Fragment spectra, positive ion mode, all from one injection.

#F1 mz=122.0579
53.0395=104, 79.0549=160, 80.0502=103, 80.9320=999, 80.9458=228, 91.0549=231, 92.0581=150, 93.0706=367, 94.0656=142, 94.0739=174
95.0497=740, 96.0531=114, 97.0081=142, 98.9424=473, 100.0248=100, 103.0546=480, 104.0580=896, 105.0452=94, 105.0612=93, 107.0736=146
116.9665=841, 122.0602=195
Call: Ion C7H8NO+, likely [M+H]+ of C7H7NO; structure open. Some main peaks are unassigned, so the spectrum may be mixed. The spectrum may be mixed. RT = 1.7 min Energy setting: 55.

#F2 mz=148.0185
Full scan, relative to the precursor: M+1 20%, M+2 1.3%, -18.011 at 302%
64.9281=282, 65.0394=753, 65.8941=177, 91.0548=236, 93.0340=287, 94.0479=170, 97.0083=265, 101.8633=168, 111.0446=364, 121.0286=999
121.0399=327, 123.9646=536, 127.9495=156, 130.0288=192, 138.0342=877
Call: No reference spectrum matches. No formula scored well. RT = 2.2 min Energy setting: 55.

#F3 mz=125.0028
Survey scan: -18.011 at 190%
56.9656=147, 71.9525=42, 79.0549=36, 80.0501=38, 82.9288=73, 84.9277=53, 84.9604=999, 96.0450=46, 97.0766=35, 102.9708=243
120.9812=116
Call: Likely inorganic or metal-containing ion. RT = 2.0 min Energy setting: 55.

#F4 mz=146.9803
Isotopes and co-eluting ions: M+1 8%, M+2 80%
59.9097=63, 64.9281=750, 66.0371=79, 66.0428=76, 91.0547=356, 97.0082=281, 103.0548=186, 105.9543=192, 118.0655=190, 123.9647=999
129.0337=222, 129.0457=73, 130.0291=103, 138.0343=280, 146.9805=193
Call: Likely inorganic or metal-containing ion. RT = 1.9 min Energy setting: 55.

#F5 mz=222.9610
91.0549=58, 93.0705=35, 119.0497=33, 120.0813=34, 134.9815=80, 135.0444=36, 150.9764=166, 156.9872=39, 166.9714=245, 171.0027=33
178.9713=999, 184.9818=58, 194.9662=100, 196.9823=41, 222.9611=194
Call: Likely inorganic or metal-containing ion. RT = 2.1 min Energy setting: 55.

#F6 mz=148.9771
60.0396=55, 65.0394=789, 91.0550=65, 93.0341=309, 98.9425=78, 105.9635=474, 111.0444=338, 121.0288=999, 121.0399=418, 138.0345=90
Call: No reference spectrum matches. No formula scored well. The spectrum may be mixed. RT = 1.9 min Energy setting: 55.

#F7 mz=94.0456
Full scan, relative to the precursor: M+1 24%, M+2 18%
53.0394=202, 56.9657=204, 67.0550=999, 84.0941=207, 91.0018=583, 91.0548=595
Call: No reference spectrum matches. No formula scored well. RT = 1.9 min Energy setting: 55.

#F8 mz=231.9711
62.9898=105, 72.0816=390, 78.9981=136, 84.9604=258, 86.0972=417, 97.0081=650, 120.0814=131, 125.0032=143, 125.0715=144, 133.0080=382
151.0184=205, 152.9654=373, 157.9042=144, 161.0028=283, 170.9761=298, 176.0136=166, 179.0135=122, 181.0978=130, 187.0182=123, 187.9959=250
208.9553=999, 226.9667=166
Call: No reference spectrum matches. No formula scored well. RT = 1.9 min Energy setting: 55.

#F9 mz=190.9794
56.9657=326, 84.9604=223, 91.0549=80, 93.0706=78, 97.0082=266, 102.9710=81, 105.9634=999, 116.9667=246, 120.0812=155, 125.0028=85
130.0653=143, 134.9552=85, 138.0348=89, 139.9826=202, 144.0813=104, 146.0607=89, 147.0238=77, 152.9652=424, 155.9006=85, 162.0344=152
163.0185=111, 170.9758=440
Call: Likely inorganic or metal-containing ion. RT = 1.7 min Energy setting: 55.

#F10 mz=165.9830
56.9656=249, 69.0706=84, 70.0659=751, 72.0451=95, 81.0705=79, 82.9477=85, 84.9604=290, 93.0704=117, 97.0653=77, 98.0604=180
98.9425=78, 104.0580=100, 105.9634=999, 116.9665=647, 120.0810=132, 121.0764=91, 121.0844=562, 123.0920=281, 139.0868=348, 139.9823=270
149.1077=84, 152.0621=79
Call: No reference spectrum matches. No formula scored well. Losses from the precursor: C2H4O2 to 105.9634. The spectrum may be mixed. RT = 2.2 min Energy setting: 55.

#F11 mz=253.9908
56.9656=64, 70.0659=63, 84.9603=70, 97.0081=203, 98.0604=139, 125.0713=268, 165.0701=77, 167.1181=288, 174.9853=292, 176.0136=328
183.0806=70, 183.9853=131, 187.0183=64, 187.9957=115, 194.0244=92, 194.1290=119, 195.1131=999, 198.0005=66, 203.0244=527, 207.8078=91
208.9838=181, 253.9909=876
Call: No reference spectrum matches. No formula scored well. The spectrum may be mixed. RT = 1.8 min Energy setting: 55.

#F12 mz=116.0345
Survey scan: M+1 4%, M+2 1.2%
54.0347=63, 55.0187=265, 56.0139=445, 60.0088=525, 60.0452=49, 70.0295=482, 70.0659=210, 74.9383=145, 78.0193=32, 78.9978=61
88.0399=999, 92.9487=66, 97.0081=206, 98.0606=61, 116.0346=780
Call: Ion C4H6NO3+, likely [M+H]+ of C4H5NO3; structure open. RT = 2.0 min Energy setting: 55.
Ranked candidates for C4H5NO3 [M+H]+: N-Hydroxysuccinimide, O=C1CCC(=O)N1O (27%) | something else (73%)

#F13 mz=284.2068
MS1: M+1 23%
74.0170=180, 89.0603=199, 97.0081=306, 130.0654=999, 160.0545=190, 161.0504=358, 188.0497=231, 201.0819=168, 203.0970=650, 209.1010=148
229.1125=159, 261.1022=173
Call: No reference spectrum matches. No formula scored well. RT = 2.2 min Energy setting: 55.

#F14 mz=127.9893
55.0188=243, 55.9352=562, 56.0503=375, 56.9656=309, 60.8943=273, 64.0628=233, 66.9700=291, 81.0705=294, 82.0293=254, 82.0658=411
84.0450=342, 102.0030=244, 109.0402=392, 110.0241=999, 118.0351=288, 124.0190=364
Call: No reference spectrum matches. No formula scored well. The spectrum may be mixed. RT = 2.1 min Energy setting: 55.

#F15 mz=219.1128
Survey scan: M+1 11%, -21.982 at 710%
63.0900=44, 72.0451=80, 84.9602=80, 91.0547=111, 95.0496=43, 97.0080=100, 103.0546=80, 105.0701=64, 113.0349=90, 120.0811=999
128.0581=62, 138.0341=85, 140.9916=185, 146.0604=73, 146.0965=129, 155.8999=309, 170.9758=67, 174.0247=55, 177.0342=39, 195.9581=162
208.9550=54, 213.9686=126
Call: Ion C12H15N2O2+, likely [M+H]+ of C12H14N2O2; structure open. Class: Carboxylic acids and derivatives. RT = 2.3 min Energy setting: 55.
Ranked candidates for C12H14N2O2 [M+H]+: Cyclo(L-Phe-Ala), CC1NC(=O)C(Cc2ccccc2)NC1=O (34%) | something else (66%)

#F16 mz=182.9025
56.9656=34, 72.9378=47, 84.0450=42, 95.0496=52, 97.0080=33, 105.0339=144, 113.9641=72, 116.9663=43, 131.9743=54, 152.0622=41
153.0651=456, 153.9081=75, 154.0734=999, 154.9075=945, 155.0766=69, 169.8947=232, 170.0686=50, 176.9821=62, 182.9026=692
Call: Likely inorganic or metal-containing ion. The spectrum may be mixed. RT = 2.2 min Energy setting: 55.

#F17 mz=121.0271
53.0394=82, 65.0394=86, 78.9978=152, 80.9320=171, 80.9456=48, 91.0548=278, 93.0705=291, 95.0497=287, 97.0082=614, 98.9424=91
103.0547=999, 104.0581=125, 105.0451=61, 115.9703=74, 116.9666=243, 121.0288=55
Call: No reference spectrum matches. No formula scored well. The spectrum may be mixed. RT = 2.2 min Energy setting: 55.

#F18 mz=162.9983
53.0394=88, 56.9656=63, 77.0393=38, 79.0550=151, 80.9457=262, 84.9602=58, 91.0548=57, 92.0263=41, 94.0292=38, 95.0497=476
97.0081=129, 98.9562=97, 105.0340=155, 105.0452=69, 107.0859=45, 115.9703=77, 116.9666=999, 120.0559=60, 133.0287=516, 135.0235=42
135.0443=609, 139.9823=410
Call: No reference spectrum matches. No formula scored well. The spectrum may be mixed. RT = 1.9 min Energy setting: 55.

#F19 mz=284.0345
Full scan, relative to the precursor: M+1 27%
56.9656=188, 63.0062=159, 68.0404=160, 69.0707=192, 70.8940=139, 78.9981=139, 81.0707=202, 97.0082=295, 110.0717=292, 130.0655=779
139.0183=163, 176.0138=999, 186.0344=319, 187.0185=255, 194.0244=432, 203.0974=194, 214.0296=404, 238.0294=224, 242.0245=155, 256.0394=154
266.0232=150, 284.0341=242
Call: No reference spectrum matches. No formula scored well. Losses from the precursor: C2H2O to 242.0245, CH2O2 to 238.0294. Small ions: 130.0655 C9H8N+, 110.0717 C5H8N3+, 81.0707 C6H9+. Commonly read as 130.0655 (indole methylene), 110.0717 (histidine immonium), though other structures fit. RT = 1.7 min Energy setting: 55.

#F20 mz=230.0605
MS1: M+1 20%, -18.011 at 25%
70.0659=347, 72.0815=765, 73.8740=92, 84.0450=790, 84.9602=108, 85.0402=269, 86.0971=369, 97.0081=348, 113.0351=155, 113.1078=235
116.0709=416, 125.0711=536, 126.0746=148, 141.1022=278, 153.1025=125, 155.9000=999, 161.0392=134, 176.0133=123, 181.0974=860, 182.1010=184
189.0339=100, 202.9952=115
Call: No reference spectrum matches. No formula scored well. Small ions: 125.0711 C6H9N2O+, 116.0709 C5H10NO2+, 84.0450 C4H6NO+, 72.0815 C4H10N+, 70.0659 C4H8N+. Commonly read as 84.0450 (glutamate or glutamine fragment), 70.0659 (proline immonium), though other structures fit. RT = 2.2 min Energy setting: 55.

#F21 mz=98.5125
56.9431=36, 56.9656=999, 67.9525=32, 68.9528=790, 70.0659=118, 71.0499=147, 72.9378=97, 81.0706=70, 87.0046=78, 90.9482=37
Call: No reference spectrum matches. No formula scored well. The spectrum may be mixed. RT = 1.9 min Energy setting: 55.

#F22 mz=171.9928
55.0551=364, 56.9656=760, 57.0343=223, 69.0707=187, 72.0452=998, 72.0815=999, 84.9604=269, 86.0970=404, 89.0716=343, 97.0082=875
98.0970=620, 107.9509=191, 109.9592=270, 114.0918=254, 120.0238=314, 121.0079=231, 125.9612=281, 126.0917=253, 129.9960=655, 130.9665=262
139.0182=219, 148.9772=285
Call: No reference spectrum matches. No formula scored well. The spectrum may be mixed. RT = 1.8 min Energy setting: 55.

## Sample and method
Organism or sample type: Bacteroides fragilis
Acquired on: Thermo Q-Exactive HF
Preparation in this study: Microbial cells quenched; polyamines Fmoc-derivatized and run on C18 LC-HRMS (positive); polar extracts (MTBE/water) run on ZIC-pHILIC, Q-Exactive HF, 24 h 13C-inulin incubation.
This injection: method: Fmoc-derivatization-LC-HRMS; strain: ATCC 25285; treatment: 13C-labelled inulin tracer; material: microbial cells; time: 24 h
Data set: Investigation of polyamine biosynthesis and metabolism in gut microbiome by stale isotope resolved metabolomics
